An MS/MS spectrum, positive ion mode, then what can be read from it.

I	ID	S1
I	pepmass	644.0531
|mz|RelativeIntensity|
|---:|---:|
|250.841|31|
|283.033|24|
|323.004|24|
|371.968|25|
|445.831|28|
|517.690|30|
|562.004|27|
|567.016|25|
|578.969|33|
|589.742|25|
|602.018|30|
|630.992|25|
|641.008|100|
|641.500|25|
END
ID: Reads as inorganic or metal-containing ion. Confidence 0.65. Eluted at 117 s.

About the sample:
Organism: Homo sapiens
Instrument: maXis impact HD
This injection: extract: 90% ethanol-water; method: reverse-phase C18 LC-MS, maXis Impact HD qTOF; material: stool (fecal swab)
Study: American Gut Phase 1 - Metabolomics
Repository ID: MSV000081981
